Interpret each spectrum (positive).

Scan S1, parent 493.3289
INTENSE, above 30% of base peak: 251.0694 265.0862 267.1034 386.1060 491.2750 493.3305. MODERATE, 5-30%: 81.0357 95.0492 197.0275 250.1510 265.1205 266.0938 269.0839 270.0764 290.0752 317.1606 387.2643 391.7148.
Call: Ion formula probably C30H46NaO4+. This ion alone may not settle the call. RT 544 s.

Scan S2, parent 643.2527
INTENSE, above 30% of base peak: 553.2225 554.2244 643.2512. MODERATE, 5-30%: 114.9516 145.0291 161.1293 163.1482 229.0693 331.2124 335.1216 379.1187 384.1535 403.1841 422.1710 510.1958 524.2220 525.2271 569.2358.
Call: By mass alone: 163.1482 C12H19+. RT 552 s.

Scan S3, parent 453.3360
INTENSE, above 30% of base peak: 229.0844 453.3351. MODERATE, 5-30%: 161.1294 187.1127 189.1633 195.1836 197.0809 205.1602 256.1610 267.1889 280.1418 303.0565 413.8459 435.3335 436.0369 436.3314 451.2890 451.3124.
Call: Ion formula C30H45O3+; adduct and structure open. RT 540 s.

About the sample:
Species: Citrus sinensis
Acquired on: maXis 4G
Study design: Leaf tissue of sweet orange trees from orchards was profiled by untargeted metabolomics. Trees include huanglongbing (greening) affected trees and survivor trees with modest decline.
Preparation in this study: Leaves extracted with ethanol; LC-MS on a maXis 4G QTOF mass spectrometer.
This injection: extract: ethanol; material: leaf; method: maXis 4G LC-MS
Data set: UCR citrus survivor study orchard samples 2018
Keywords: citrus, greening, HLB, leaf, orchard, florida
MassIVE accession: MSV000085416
